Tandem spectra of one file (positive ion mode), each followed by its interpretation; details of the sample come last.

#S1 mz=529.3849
strong (>30%): 529.3887 [C28H53N2O7+ precursor] 140.1434 [C9H18N+] 342.2640 [C19H36NO4+] 123.1170 [C9H15+]
medium (5-30%): 482.3837 83.0861 [C6H11+] 81.0704 [C6H9+] 103.0759 [C5H11O2+] 84.0819 [C5H10N+] 85.0294 [C4H5O2+] 95.0865 [C7H11+]
weak (<5%): 83.0499 [C5H7O+] 101.0604 [C5H9O2+] 183.1179 124.1135 135.0817 121.1016 384.8666
What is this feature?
Tentative composition C28H53N2O7+. Confidence 0.58. Retention 8.7 min.

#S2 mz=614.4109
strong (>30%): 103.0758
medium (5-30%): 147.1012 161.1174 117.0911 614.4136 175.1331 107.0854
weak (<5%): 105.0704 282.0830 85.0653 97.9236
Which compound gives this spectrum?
Small ions: 161.1174 C8H17O3+, 117.0911 C6H13O2+, 107.0854 C8H11+, 103.0758 C5H11O2+. No confident formula. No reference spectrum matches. Retention 8.8 min.

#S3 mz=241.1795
strong (>30%): 223.1691 [C14H23O2+ (H2O lost)] 187.1481 [C14H19+ (3 H2O lost)] 147.1167 [C11H15+ (C3H10O3 lost)] 121.1014 [C9H13+] 95.0860 [C7H11+] 131.0856 [C10H11+] 81.0704 [C6H9+] 145.1012 [C11H13+ (C3H12O3 lost)]
medium (5-30%): 97.0652 [C6H9O+] 105.0702 [C8H9+] 93.0703 [C7H9+] 205.1586 [C14H21O+ (2 H2O lost)] 107.0858 [C8H11+] 109.1015 [C8H13+] 119.0857 [C9H11+] 79.0549 [C6H7+] 135.1168 [C10H15+] 123.1170 [C9H15+] 83.0861 [C6H11+] 111.0808 [C7H11O+] 91.0547 [C7H7+] 123.0806 [C8H11O+] 177.1637 [C13H21+ (CH2O2 + H2O lost)] 163.1481 [C12H19+ (C2H6O3 lost)] 241.1803 [C14H25O3+ precursor] 141.0909 [C8H13O2+] 159.1165 [C12H15+ (C2H10O3 lost)] 125.0962 [C8H13O+]
Annotation?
Tentatively the lipid FA 14:2;O (C14H24O3, [M+H]+). Confidence 0.51. Retention 8.9 min.

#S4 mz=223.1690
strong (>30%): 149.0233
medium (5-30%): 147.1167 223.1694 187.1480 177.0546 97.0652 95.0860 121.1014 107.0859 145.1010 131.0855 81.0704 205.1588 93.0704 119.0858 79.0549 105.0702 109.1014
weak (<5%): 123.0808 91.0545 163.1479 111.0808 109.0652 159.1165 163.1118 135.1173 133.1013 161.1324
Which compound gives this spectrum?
The ion is C14H23O2+. Some main peaks are unassigned, so the spectrum may be mixed. Retention 9.0 min.

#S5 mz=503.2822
strong (>30%): 503.2826 [C23H44NaO10+ precursor]
medium (5-30%): 329.1570 [C14H26NaO7+] 255.1566 [C12H24NaO4+] 387.1987 197.1150 [C9H18NaO3+]
weak (<5%): 215.1253 [C9H20NaO4+] 271.1146 273.1671 357.2242 107.0859 [C8H11+] 255.1831 105.0704
What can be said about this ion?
Tentative composition C23H44NaO10+. Confidence 0.51. Retention 9.0 min.

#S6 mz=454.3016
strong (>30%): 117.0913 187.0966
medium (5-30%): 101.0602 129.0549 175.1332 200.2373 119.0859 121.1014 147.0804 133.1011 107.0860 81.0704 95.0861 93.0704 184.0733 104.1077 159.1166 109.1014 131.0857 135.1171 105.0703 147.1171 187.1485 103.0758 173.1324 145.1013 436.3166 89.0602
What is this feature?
Ranked ion formulas (unconfirmed): C21H44NO9+ (score 0.65, explains 92%). Under C21H44NO9+: fragment formulas: 200.2373 C13H30N+, 187.1485 C14H19+, 187.0966 C9H15O4+, 175.1332 C9H19O3+, 173.1324 C13H17+, 159.1166 C12H15+, 147.1171 C11H15+, 147.0804 C10H11O+, 145.1013 C11H13+, 135.1171 C10H15+, 133.1011 C10H13+, 131.0857 C10H11+, 129.0549 C6H9O3+, 121.1014 C9H13+, 119.0859 C9H11+, 117.0913 C6H13O2+, 109.1014 C8H13+, 107.0860 C8H11+, 105.0703 C8H9+, 103.0758 C5H11O2+, 101.0602 C5H9O2+, 95.0861 C7H11+, 93.0704 C7H9+, 89.0602 C4H9O2+, 81.0704 C6H9+. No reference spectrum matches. Retention 9.2 min.

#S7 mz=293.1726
strong (>30%): 293.1728 [C15H26NaO4+ precursor]
medium (5-30%): 275.2010 95.0861 [C7H11+]
weak (<5%): 237.1110 [C11H18NaO4+ (C4H8 lost)] 107.0858 [C8H11+] 119.0857 [C9H11+] 121.1016 [C9H13+] 81.0704 [C6H9+] 159.1168 [C12H15+] 133.1010 [C10H13+] 93.0704 [C7H9+] 109.1014 [C8H13+] 209.1169 [C12H17O3+ (C3H9NaO lost)] 147.1167 [C11H15+] 275.1650 173.1328 [C13H17+] 131.0855 [C10H11+] 257.1903 145.1013 [C11H13+] 247.1698 123.0808 [C8H11O+] 149.0962 [C10H13O+] 91.0547 [C7H7+] 229.1955 95.0496 [C6H7O+] 191.1073 [C12H15O2+] 163.1116 [C11H15O+] 161.1327 [C12H17+]
What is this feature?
Tentative composition C15H26NaO4+. This ion alone may not settle the call. Confidence 0.89. Retention 9.2 min.

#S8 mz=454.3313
strong (>30%): 117.0913 [C6H13O2+] 187.0965 107.0858 [C8H11+] 187.1483 [C14H19+] 119.0857 [C9H11+] 147.0805 [C10H11O+]
medium (5-30%): 436.3208 133.1012 [C10H13+] 121.1014 [C9H13+] 101.0601 [C5H9O2+] 93.0704 [C7H9+] 129.0548 [C6H9O3+] 159.1170 [C12H15+] 145.1012 [C11H13+] 135.1169 [C10H15+] 147.1169 [C11H15+] 121.0651 [C8H9O+] 109.1016 [C8H13+] 95.0860 [C7H11+] 105.0704 [C8H9+] 175.1333 [C9H19O3+] 173.1323 [C13H17+] 81.0705 [C6H9+] 161.1322 [C12H17+] 131.0856 [C10H11+] 175.1486 [C13H19+] 185.1327 [C14H17+] 171.1168 [C13H15+]
Identity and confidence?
Tentative composition C29H44NO3+. Confidence 0.88. Retention 9.2 min.

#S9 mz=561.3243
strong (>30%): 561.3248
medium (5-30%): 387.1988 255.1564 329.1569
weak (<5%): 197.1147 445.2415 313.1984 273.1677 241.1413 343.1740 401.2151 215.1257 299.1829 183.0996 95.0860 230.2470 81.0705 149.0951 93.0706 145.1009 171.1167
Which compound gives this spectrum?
The ion is C26H50NaO11+. This ion alone may not settle the call. Retention 9.5 min.

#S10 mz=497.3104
strong (>30%): 109.1015 [C8H13+]
medium (5-30%): 95.0496 [C6H7O+] 107.0859 [C8H11+] 93.0704 [C7H9+] 81.0705 [C6H9+] 193.1588 [C13H21O+] 109.0651 [C7H9O+] 155.0703 [C8H11O3+] 123.1169 [C9H15+] 83.0497 [C5H7O+] 151.1118 [C10H15O+] 121.1015 [C9H13+] 145.1013 [C11H13+] 159.1167 [C12H15+] 135.0805 [C9H11O+] 95.0860 [C7H11+] 127.0754 [C7H11O2+] 205.1225 [C13H17O2+] 85.0654 [C5H9O+] 105.0704 [C8H9+] 229.1227 [C15H17O2+] 177.1639 [C13H21+] 183.1167 [C14H15+] 119.0858 [C9H11+] 135.1171 [C10H15+]
weak (<5%): 137.0596 [C8H9O2+] 203.1066 [C13H15O2+] 285.1841
Best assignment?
Likely formula C27H44O8 ([M+H]+, ion C27H45O8+). Confidence 0.85. Retention 9.6 min.

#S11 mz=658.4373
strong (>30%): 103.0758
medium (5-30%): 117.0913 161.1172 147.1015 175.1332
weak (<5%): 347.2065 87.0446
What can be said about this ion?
Ranked ion formulas (unconfirmed): C31H64NO13+ (score 0.78, explains 81%). Top candidate: [M+NH4]+ of C31H60O13. Under C31H64NO13+: peaks explained: 175.1332 C9H19O3+, 161.1172 C8H17O3+, 147.1015 C7H15O3+, 117.0913 C6H13O2+, 103.0758 C5H11O2+. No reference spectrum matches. Retention 9.7 min.

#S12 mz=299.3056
strong (>30%): 268.2634 [C17H34NO+ (CH5N lost)] 299.3056 [C18H39N2O+ precursor]
medium (5-30%): 282.2789
weak (<5%): 95.0860 [C7H11+] 81.0704 109.1015
Which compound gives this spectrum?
[M+H]+ of C18H38N2O; a weak lead is N-[3-(methylamino)propyl]tetradecanamide, CCCCCCCCCCCCCC(=O)NCCCNC or something close to it. Confidence 0.64. Retention 9.7 min.
Possible structures for C18H38N2O [M+H]+ (probability): N-[3-(methylamino)propyl]tetradecanamide, CCCCCCCCCCCCCC(=O)NCCCNC, p=0.64 | none of these, p=0.36

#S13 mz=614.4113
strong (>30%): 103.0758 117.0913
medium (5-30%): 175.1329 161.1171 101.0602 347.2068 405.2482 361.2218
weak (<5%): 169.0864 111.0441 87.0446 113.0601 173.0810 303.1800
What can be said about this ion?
Small ions: 117.0913 C6H13O2+, 103.0758 C5H11O2+, 101.0602 C5H9O2+. No confident formula. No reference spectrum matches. Retention 9.8 min.

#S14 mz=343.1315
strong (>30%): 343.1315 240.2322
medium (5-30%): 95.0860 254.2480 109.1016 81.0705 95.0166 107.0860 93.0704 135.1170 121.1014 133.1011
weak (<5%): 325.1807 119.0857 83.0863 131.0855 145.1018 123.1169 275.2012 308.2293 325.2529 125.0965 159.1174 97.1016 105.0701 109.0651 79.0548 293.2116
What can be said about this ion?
Small ions: 159.1174 C12H15+, 145.1018 C11H13+, 135.1170 C10H15+, 133.1011 C10H13+, 131.0855 C10H11+, 125.0965 C8H13O+, 123.1169 C9H15+, 121.1014 C9H13+, 119.0857 C9H11+, 109.1016 C8H13+, 109.0651 C7H9O+, 107.0860 C8H11+, 105.0701 C8H9+, 97.1016 C7H13+, 95.0860 C7H11+, 93.0704 C7H9+, 83.0863 C6H11+, 81.0705 C6H9+, 79.0548 C6H7+. No confident formula. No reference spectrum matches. Retention 9.8 min.

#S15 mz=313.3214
strong (>30%): 268.2635 [C17H34NO+ (C2H7N lost)] 313.3218 [C19H41N2O+ precursor]
medium (5-30%): 295.2274 95.0860 [C7H11+] 81.0705 [C6H9+]
weak (<5%): 109.1016 [C8H13+] 127.1119 [C8H15O+] 121.1013 156.1466 155.1430
Which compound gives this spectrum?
[M+H]+ of C19H40N2O; a weak lead is N-[3-(dimethylamino)propyl]tetradecanamide, CCCCCCCCCCCCCC(=O)NCCCN(C)C or something close to it. This scan alone may not settle the call. Confidence 0.59. Retention 9.8 min.
Possible structures for C19H40N2O [M+H]+ (probability): N-[3-(dimethylamino)propyl]tetradecanamide, CCCCCCCCCCCCCC(=O)NCCCN(C)C, p=0.59 | none of these, p=0.41

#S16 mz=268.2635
strong (>30%): 268.2638 [C17H34NO+ precursor]
medium (5-30%): 156.1749 [C10H22N+] 95.0859 [C7H11+] 109.1015 [C8H13+] 81.0705 [C6H9+]
weak (<5%): 121.1017 [C9H13+] 93.0704 [C7H9+] 122.1050 94.0739 83.0861 [C6H11+] 158.1904 [C10H24N+] 120.0891 148.1203 107.0860 [C8H11+] 250.1873 97.1016 [C7H13+] 135.1170 [C10H15+] 123.1169 [C9H15+] 204.1824 119.0858 [C9H11+] 134.1044 147.1167 [C11H15+] 85.1018 [C6H13+] 79.0548 [C6H7+] 110.1047 212.0709 96.0893 211.2061 [C14H27O+ (C3H7N lost)]
Best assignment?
Tentative composition C17H34NO+. Confidence 0.79. Retention 9.8 min.

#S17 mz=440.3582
strong (>30%): 89.0603 [C4H9O2+] 133.0860 [C6H13O3+] 85.1018 [C6H13+]
medium (5-30%): 196.1698 [C12H22NO+] 173.1536 [C10H21O2+] 283.1750 103.0394 [C4H7O3+] 117.0912 [C6H13O2+] 177.1122 [C8H17O4+] 423.3325 [C22H47O7+ (NH3 lost)] 210.1854 [C13H24NO+] 87.0447 [C4H7O2+] 103.0757 [C5H11O2+] 95.0862 [C7H11+] 83.0862 [C6H11+] 358.1514 107.0858 [C8H11+] 81.0704 [C6H9+] 115.1120 [C7H15O+] 109.1016 [C8H13+] 422.3313 121.1014 [C9H13+] 167.1066 [C10H15O2+] 93.0703 [C7H9+] 214.1809 [C12H24NO2+] 147.1018 [C7H15O3+]
weak (<5%): 135.1172 [C10H15+] 105.0702 [C8H9+]
Best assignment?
Tentative composition C22H50NO7+. Confidence 0.75. Retention 10.1 min.

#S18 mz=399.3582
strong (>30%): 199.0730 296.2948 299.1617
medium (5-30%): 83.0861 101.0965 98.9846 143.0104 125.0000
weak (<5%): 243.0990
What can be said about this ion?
The ion is C23H47N2O3+. Some main peaks are unassigned, so the spectrum may be mixed. Retention 10.3 min.

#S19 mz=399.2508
strong (>30%): 199.0730 [C6H16O5P+] 299.1617 [C12H28O6P+ (piece *OP(=O)(OCCOCCCC)OCCOCCCC)]
medium (5-30%): 83.0861 [C6H11+] 101.0965 [C6H13O+ (piece *CCOCCCC)] 296.2949 98.9846 [H4O4P+] 143.0104 [C2H8O5P+] 125.0000 [C2H6O4P+] 399.2512 [C18H40O7P+ precursor]
weak (<5%): 243.0991
Identity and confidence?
[M+H]+ of C18H39O7P, probably Tri(butoxyethyl)phosphate, CCCCOCCOP(=O)(OCCOCCCC)OCCOCCCC. Confidence 0.90. Retention 10.4 min.
Possible structures for C18H39O7P [M+H]+ (probability): Tri(butoxyethyl)phosphate, CCCCOCCOP(=O)(OCCOCCCC)OCCOCCCC, p=0.90 | none of these, p=0.10

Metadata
Source given for the study: environmental samples
Acquired on: Q Exactive
Preparation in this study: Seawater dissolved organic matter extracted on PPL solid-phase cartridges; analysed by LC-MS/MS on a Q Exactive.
Setting: coastal survey (MBHUI)
Material: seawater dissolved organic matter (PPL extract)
Extract: PPL solid phase extraction
Title: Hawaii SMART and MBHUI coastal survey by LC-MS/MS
